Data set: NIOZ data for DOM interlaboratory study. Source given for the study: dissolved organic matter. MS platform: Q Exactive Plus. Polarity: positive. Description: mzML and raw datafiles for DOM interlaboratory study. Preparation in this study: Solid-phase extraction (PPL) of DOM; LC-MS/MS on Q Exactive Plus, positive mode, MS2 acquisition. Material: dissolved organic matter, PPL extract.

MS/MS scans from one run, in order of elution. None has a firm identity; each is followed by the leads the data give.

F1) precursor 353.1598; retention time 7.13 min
strong (>30%): 353.158 [C18H25O7+ precursor] 215.107 [C14H15O2+] 261.111 275.128 [C16H19O4+] 201.091 [C13H13O2+] 233.117 219.101 [C13H15O3+] 321.134 [C17H21O6+] 173.096 [C12H13O+]
medium (5-30%): 187.112 [C13H15O+] 243.102 [C15H15O3+] 257.117 [C16H17O3+] 159.081 [C11H11O+] 233.081 [C13H13O4+] 247.132 293.139 [C16H21O5+] 303.122 205.086 [C12H13O3+] 177.092 [C11H13O2+] 205.121 145.101 [C11H13+] 229.087 229.122 [C15H17O2+] 133.101 [C10H13+] 187.075 [C12H11O2+] 119.086 [C9H11+] 247.095 335.149 [C18H23O6+] 191.107 [C12H15O2+] 293.100 289.107 279.121 189.091 [C12H13O2+] 147.080 [C10H11O+] 215.071 161.096 [C11H13O+]
C18H25O7+; most likely C18H24O7 as [M+H]+. No structure assigned. Estimated probability 0.88.

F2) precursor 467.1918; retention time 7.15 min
strong (>30%): 467.191 [C23H31O10+ precursor]
medium (5-30%): 357.133 [C20H21O6+] 329.138 269.117 435.170 389.161 [C21H25O7+] 375.145 [C20H23O7+] 417.153 311.128 135.080 [C9H11O+] 255.101 241.086 [C15H13O3+] 371.149 [C21H23O6+] 83.050 [C5H7O+] 315.123 [C18H19O5+] 283.133 [C18H19O3+] 287.127 339.121 449.180 231.102 [C14H15O3+] 251.106 [C17H15O2+] 301.107 [C17H17O5+] 347.150 [C19H23O6+] 297.112 153.055 [C8H9O3+] 161.096 [C11H13O+] 257.117 [C16H17O3+] 315.159 [C19H23O4+] 343.117 329.102 211.112 [C15H15O+] 227.107 [C15H15O2+] 229.123 [C15H17O2+] 301.143 [C18H21O4+] 185.096 [C13H13O+] 243.101
Ion formula probably C23H31O10+. Estimated probability 0.86.

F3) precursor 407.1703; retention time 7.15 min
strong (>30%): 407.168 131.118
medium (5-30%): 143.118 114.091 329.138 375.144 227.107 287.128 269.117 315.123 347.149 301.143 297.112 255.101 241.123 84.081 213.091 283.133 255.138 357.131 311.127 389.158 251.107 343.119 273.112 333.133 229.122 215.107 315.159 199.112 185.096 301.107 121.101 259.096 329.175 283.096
Losses from the precursor: C6H12O6 to 227.107. By mass alone: 143.118 C7H15N2O+, 131.118 C6H15N2O+, 121.101 C9H13+, 114.091 C6H12NO+, 84.081 C5H10N+.

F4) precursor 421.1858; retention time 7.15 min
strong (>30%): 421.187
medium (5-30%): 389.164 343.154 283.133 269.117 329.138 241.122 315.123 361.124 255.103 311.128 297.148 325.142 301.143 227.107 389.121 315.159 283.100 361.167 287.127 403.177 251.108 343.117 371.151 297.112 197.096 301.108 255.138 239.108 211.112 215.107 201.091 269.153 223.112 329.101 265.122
C22H29O8+; most likely C22H28O8 as [M+H]+. No structure assigned.

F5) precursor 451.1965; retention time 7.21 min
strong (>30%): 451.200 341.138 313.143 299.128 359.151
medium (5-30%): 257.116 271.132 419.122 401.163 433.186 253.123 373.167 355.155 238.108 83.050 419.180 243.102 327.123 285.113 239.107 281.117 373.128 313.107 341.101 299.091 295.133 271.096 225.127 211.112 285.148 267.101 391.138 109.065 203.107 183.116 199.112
Composition C23H31O9+; not identified further.

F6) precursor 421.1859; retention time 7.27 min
strong (>30%): 421.188 [C22H29O8+ precursor]
medium (5-30%): 283.133 [C18H19O3+] 343.154 [C20H23O5+] 315.159 [C19H23O4+] 301.144 [C18H21O4+] 325.144 [C20H21O4+] 329.143 389.125 255.138 [C17H19O2+] 361.166 [C20H25O6+] 241.122 [C16H17O2+] 315.123 361.126 227.107 [C15H15O2+] 311.128 [C19H19O4+] 371.149 297.148 [C19H21O3+] 389.162 269.118 [C17H17O3+] 255.102 [C16H15O3+] 329.105 287.128 [C17H19O4+] 297.113 403.175 301.108 [C17H17O5+] 213.091 [C14H13O2+] 223.114 265.122 231.101 [C14H15O3+] 251.107 357.104 199.112 [C14H15O+] 201.091 [C13H13O2+] 239.107 [C16H15O2+] 241.086 [C15H13O3+] 269.154 [C18H21O2+]
C22H29O8+; most likely C22H28O8 as [M+H]+. No structure assigned. Estimated probability 0.85.

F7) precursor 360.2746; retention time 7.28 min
strong (>30%): 60.045 [C2H6NO+]
medium (5-30%): 360.276 [C19H38NO5+ precursor] 173.118 [C9H17O3+] 187.133 [C10H19O3+] 160.133 [C8H18NO2+] 155.107 [C9H15O2+] 142.123 [C8H16NO+] 246.170
weak (<5%): 99.081 [C6H11O+] 109.102 [C8H13+]
C19H38NO5+; most likely C19H37NO5 as [M+H]+. No structure assigned. Estimated probability 0.86.

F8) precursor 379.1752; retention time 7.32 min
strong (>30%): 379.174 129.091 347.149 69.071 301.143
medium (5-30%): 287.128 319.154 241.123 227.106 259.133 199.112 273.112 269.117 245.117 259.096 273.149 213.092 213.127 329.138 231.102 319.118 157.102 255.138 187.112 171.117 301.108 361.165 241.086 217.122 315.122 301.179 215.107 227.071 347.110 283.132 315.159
Losses from the precursor: H2O to 361.165, C2H4O2 to 319.154, C6H10O5 to 217.122, C6H12O6 to 199.112. By mass alone: 157.102 C12H13+, 129.091 C7H13O2+, 69.071 C5H9+.

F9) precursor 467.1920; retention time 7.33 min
strong (>30%): 467.191 [C23H31O10+ precursor]
medium (5-30%): 435.169 311.127 357.133 297.112 449.176 375.145 [C20H23O7+] 329.139 [C19H21O5+] 403.136 283.132 389.160 [C21H25O7+] 343.117 417.152 255.102 [C16H15O3+] 371.149 315.124 [C18H19O5+] 83.050 [C5H7O+] 269.116 241.123 [C16H17O2+] 245.117 [C15H17O3+] 339.123 [C20H19O5+] 95.050 [C6H7O+] 227.107 [C15H15O2+] 215.107 [C14H15O2+] 279.100 185.097 [C13H13O+] 301.107 [C17H17O5+] 173.096 [C12H13O+] 229.123 [C15H17O2+] 201.091 [C13H13O2+] 325.106 211.112 [C15H15O+] 231.102 [C14H15O3+] 241.086 [C15H13O3+] 301.144 [C18H21O4+] 197.097 [C14H13O+]
Ion formula probably C23H31O10+. Estimated probability 0.86.

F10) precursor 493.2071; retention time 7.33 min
strong (>30%): 493.211 [C25H33O10+ precursor]
medium (5-30%): 415.180 355.156 [C21H23O5+] 341.139 [C20H21O5+] 461.187 83.050 [C5H7O+] 109.065 [C7H9O+] 383.149 [C22H23O6+] 475.198 [C25H31O9+] 95.050 [C6H7O+] 189.091 [C12H13O2+] 323.130 241.123 [C16H17O2+] 95.086 [C7H11+] 461.140 337.144 149.096 [C10H13O+] 373.165 [C21H25O6+] 267.101 443.169 309.150 [C20H21O3+] 281.117 [C18H17O3+] 137.060 [C8H9O2+] 345.134 [C19H21O6+] 107.086 [C8H11+] 291.137 165.091 [C10H13O2+] 119.086 [C9H11+] 121.065 [C8H9O+] 199.075 [C13H11O2+] 355.118 433.146 313.142 175.076 [C11H11O2+] 285.113 [C17H17O4+] 203.107 [C13H15O2+]
Ion formula probably C25H33O10+. Estimated probability 0.84.

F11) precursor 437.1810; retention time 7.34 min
strong (>30%): 437.183 [C22H29O9+ precursor]
medium (5-30%): 405.153 359.149 [C20H23O6+] 299.128 [C18H19O4+] 327.123 [C19H19O5+] 285.112 [C17H17O4+] 345.134 [C19H21O6+] 377.162 257.116 239.107 [C16H15O2+] 387.143 271.132 317.139 [C18H21O5+] 341.139 [C20H21O5+] 419.166 243.101 [C15H15O3+] 253.125 331.154 [C19H23O5+] 313.143 173.096 [C12H13O+] 227.107 [C15H15O2+] 271.098 [C16H15O4+] 363.145 [C19H23O7+] 267.103 303.123 [C17H19O5+] 285.148 [C18H21O3+] 83.050 [C5H7O+] 243.138 [C16H19O2+] 109.065 [C7H9O+] 331.118 [C18H19O6+] 229.122 225.091 [C15H13O2+] 327.159 [C20H23O4+] 185.096 [C13H13O+] 241.122 [C16H17O2+] 211.112 [C15H15O+]
Composition C22H29O9+; not identified further. Estimated probability 0.99.

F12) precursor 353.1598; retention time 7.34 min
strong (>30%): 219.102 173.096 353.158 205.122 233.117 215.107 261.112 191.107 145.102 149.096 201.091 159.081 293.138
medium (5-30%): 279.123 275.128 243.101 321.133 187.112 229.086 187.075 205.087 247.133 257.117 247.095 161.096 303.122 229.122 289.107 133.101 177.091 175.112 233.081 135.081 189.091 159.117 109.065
Losses from the precursor: C2H4O2 to 293.138, C6H10O5 to 191.107, C6H12O6 to 173.096. Candidate ion formulas, none certain: C18H25O7+ (78% of fragment height). The first would be C18H24O7 as [M+H]+. Under C18H25O7+: peaks explained: 293.138 C16H21O5+, 289.107 C16H17O5+, 279.123 C15H19O5+, 275.128 C16H19O4+, 261.112 C15H17O4+, 247.133 C15H19O3+, 243.101 C15H15O3+, 233.081 C13H13O4+, 229.122 C15H17O2+, 219.102 C13H15O3+, 215.107 C14H15O2+, 205.122 C13H17O2+, 205.087 C12H13O3+, 201.091 C13H13O2+, 191.107 C12H15O2+, 189.091 C12H13O2+, 187.112 C13H15O+, 187.075 C12H11O2+, 177.091 C11H13O2+, 175.112 C12H15O+, 173.096 C12H13O+, 161.096 C11H13O+, 159.117 C12H15+, 159.081 C11H11O+, 149.096 C10H13O+, 145.102 C11H13+, 135.081 C9H11O+, 133.101 C10H13+, 109.065 C7H9O+. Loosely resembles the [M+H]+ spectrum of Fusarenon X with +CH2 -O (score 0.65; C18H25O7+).

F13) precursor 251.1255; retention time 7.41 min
strong (>30%): 251.126 [C12H20NaO4+ precursor] 177.091 [C11H13O2+] 191.107 [C12H15O2+] 219.102
medium (5-30%): 135.044 [C8H7O2+] 209.117 [C12H17O3+] 173.096 [C12H13O+] 149.096 [C10H13O+] 111.044 [C6H7O2+] 107.050 [C7H7O+] 81.070 [C6H9+] 201.091 131.086 [C10H11+] 95.050 [C6H7O+] 167.071 [C9H11O3+] 125.060 [C7H9O2+] 145.101 [C11H13+] 163.112 [C11H15O+] 135.081 [C9H11O+] 159.081 [C11H11O+] 133.065 [C9H9O+] 191.071 163.075 [C10H11O2+] 137.060 [C8H9O2+] 109.065 [C7H9O+] 233.117 93.070 [C7H9+] 107.086 [C8H11+]
weak (<5%): 119.086 [C9H11+] 115.039 [C5H7O3+] 205.122 67.055 [C5H7+] 121.065 [C8H9O+] 85.065 [C5H9O+] 129.055 [C6H9O3+] 147.081 [C10H11O+]
C12H20NaO4+; most likely C12H20O4 as [M+Na]+. No structure assigned. Estimated probability 0.90.

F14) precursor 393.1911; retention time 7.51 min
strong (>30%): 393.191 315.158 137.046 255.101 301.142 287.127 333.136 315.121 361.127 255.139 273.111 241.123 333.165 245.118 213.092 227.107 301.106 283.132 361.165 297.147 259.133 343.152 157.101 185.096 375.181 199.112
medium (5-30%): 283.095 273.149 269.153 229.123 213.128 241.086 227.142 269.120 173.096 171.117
Ion formula probably C21H29O7+.

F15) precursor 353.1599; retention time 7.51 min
strong (>30%): 353.159 [C18H25O7+ precursor] 261.112 [C15H17O4+] 321.134 [C17H21O6+] 215.107 [C14H15O2+] 201.091 [C13H13O2+] 233.116 275.128 [C16H19O4+] 243.102 [C15H15O3+] 173.097 [C12H13O+] 187.112 [C13H15O+] 219.101 293.140 [C16H21O5+] 205.122 [C13H17O2+] 205.087 [C12H13O3+]
medium (5-30%): 303.123 229.123 [C15H17O2+] 191.107 [C12H15O2+] 229.086 177.092 [C11H13O2+] 119.086 [C9H11+] 145.101 [C11H13+] 289.106 161.097 [C11H13O+] 147.080 [C10H11O+] 159.081 [C11H11O+] 133.102 [C10H13+] 109.065 [C7H9O+] 247.132 105.070 [C8H9+] 157.101 [C12H13+] 159.118 [C12H15+] 187.076 [C12H11O2+] 95.086 [C7H11+] 279.120 123.081 [C8H11O+] 335.148
C18H25O7+; most likely C18H24O7 as [M+H]+. No structure assigned. Estimated probability 0.88.

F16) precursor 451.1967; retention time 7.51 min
strong (>30%): 451.199 [C23H31O9+ precursor]
medium (5-30%): 419.176 359.150 [C20H23O6+] 313.144 [C19H21O4+] 253.123 [C17H17O2+] 373.165 [C21H25O6+] 299.128 [C18H19O4+] 401.162 285.112 [C17H17O4+] 341.139 [C20H21O5+] 391.180 257.118 [C16H17O3+] 377.163 285.149 [C18H21O3+] 215.107 [C14H15O2+] 123.081 [C8H11O+] 355.154 [C21H23O5+] 323.128 [C20H19O4+] 271.133 271.097 [C16H15O4+] 327.123 109.065 [C7H9O+] 281.117 331.153 95.050 [C6H7O+] 239.106 [C16H15O2+] 211.112 [C15H15O+] 309.112 267.138 [C18H19O2+] 295.133 299.091 243.101 107.086 [C8H11+] 327.160 [C20H23O4+] 189.091 [C12H13O2+] 157.101 [C12H13+]
C23H31O9+; most likely C23H30O9 as [M+H]+. No structure assigned. Estimated probability 0.83.
